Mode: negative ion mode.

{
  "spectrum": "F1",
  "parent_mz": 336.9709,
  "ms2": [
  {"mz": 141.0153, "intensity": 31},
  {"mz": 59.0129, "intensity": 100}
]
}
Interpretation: Reads as salt cluster ion (C8H12O8NaK2-). A better scan would help confirm this. Confidence 0.81. Observed at 5.0 min.

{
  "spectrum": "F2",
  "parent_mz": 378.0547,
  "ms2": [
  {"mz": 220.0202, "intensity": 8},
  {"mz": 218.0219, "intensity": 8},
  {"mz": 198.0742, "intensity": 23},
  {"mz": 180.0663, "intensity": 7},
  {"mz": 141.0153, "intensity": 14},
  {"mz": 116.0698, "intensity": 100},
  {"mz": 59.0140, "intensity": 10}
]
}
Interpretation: Fragments with one fitting formula: 59.0140 C2H3O2-. Observed at 5.0 min.

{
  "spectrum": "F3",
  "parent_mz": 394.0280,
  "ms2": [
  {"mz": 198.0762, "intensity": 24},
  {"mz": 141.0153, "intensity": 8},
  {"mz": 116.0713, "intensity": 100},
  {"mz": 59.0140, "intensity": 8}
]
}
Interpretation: Formula candidates: C16H13ClN3O5S- (score 0.33, explains 100%). Fragments with one fitting formula: 116.0713 C5H10NO2-, 59.0140 C2H3O2-. Observed at 5.0 min.

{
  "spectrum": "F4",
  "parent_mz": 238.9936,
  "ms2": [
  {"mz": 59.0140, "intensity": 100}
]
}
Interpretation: Reads as salt cluster ion (C4H9O8PNa-). A better scan would help confirm this. Confidence 0.95. Observed at 5.0 min.

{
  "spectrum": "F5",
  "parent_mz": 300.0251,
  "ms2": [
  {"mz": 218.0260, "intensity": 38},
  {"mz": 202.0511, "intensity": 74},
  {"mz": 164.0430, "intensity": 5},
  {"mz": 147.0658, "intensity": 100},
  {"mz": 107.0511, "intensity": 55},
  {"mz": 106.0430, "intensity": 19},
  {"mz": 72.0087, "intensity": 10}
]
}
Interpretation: Fragments with one fitting formula: 72.0087 C2H2NO2-. Observed at 5.0 min.

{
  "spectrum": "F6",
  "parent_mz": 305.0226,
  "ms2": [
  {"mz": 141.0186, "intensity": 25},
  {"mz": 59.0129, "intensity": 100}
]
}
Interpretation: Reads as salt cluster ion (C8H12O8Na3-). Confidence 0.96. Observed at 5.0 min.

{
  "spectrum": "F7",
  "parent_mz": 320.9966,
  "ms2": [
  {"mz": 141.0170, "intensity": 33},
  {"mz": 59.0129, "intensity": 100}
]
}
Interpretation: Reads as salt cluster ion (C8H12O8Na2K-). Confidence 0.97. Observed at 5.0 min.

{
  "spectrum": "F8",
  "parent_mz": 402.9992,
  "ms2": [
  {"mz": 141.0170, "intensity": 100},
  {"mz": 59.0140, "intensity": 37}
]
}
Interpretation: Reads as salt cluster ion (C8H15O12PNa3-). Confidence 0.97. Observed at 5.0 min.

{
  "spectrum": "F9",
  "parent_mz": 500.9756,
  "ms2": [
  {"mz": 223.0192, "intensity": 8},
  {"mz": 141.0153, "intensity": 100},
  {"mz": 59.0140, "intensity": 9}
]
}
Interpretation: Reads as salt cluster ion (C12H18O12Na3K2-). Confidence 0.81. Observed at 5.0 min.

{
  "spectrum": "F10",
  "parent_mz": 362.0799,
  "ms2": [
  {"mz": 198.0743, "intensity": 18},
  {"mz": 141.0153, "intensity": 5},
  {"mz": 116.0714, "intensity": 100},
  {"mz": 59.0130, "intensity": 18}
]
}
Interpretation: Fragments with one fitting formula: 116.0714 C5H10NO2-, 59.0130 C2H3O2-. Observed at 5.0 min.

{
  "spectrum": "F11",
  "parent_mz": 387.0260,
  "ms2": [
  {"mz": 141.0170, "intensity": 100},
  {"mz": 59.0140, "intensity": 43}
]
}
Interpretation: Reads as salt cluster ion (C10H15O10Na4-). Confidence 0.87. Observed at 5.0 min.

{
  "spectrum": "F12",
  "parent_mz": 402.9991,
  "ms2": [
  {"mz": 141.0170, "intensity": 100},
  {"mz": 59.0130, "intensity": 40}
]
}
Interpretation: Reads as salt cluster ion (C8H15O12PNa3-). Confidence 0.97. Observed at 5.0 min.

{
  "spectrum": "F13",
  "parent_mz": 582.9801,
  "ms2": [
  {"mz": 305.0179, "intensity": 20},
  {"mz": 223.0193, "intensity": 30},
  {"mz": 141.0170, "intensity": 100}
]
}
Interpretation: Reads as salt cluster ion (C12H21O16PNa4K-). Confidence 0.52. Observed at 5.0 min.

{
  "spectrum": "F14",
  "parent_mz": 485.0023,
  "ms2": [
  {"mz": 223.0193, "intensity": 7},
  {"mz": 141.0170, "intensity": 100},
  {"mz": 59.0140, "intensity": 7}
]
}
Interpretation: Reads as salt cluster ion (C12H18O12Na4K-). Confidence 0.81. Observed at 5.0 min.

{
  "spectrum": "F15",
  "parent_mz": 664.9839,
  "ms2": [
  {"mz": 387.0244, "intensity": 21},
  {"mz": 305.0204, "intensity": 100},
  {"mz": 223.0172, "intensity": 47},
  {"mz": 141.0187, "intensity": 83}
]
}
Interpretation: Reads as salt cluster ion (C16H24O16Na5K2-). Confidence 0.86. Observed at 5.0 min.

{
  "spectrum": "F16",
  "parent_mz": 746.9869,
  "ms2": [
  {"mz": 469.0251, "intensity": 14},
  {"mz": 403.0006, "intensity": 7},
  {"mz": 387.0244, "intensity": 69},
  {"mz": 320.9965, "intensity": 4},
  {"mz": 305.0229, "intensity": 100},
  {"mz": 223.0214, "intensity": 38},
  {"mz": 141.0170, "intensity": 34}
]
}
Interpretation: Reads as salt cluster ion (C16H27O20PNa6K-). Confidence 0.73. Observed at 5.0 min.

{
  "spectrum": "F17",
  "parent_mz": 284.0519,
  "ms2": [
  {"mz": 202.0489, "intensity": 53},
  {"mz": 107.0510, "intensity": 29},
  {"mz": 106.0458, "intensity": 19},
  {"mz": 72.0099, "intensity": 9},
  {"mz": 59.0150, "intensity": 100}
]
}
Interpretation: Fragments with one fitting formula: 72.0099 C2H2NO2-, 59.0150 C2H3O2-. Observed at 5.0 min.

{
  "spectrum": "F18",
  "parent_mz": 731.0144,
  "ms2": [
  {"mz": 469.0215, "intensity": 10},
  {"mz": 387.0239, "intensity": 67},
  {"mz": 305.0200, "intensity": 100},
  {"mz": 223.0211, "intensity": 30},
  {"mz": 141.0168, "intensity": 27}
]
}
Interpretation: Reads as salt cluster ion (C16H27O20PNa7-). Confidence 0.66. Observed at 5.0 min.

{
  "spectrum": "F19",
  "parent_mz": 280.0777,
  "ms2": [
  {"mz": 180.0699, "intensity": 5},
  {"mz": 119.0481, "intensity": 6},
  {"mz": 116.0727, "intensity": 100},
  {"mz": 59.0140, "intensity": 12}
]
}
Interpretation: Formula candidates: C12H14N3O3S- (score 0.44, explains 100%). Fragments with one fitting formula: 116.0727 C5H10NO2-, 59.0140 C2H3O2-. Observed at 5.0 min.

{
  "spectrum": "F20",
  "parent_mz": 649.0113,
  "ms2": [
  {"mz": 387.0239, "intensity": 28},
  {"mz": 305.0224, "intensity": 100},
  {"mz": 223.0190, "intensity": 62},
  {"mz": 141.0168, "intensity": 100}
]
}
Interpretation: Reads as salt cluster ion (C14H24O18PNa6-). Confidence 0.87. Observed at 5.0 min.

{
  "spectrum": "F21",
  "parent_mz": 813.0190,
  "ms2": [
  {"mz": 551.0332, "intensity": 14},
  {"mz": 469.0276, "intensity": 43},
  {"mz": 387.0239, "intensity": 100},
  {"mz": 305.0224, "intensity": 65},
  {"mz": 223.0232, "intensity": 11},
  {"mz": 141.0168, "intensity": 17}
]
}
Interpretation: Reads as salt cluster ion (C20H30O20Na8K-). Confidence 0.69. Observed at 5.0 min.

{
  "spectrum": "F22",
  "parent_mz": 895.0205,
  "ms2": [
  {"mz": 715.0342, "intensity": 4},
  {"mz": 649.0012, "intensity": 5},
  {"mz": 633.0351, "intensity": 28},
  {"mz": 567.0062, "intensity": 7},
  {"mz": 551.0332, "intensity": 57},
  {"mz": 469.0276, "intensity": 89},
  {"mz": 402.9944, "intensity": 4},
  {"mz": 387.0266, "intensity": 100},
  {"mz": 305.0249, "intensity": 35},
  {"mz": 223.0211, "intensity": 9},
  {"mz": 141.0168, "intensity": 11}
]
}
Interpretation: Reads as salt cluster ion (C22H33O22Na9K-). Confidence 0.84. Observed at 5.0 min.

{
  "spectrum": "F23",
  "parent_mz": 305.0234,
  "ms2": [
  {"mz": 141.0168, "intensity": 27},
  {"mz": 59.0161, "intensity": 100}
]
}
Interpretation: Reads as salt cluster ion (C8H12O8Na3-). A better scan would help confirm this. Confidence 0.94. Observed at 5.0 min.

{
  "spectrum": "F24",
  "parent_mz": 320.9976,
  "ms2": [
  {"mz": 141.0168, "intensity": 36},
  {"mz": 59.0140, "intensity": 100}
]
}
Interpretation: Reads as salt cluster ion (C8H12O8Na2K-). Confidence 0.97. Observed at 5.0 min.

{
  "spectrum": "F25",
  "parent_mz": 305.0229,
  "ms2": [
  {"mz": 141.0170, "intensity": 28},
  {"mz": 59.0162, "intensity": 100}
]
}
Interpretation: Reads as salt cluster ion (C8H12O8Na3-). A better scan would help confirm this. Confidence 0.94. Observed at 5.0 min.

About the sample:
Species: Homo sapiens
Acquired on: ABI Sciex 6600 TripleTOF
Material: Cultured cells
Genotype: circLARP2 knockout
Strain: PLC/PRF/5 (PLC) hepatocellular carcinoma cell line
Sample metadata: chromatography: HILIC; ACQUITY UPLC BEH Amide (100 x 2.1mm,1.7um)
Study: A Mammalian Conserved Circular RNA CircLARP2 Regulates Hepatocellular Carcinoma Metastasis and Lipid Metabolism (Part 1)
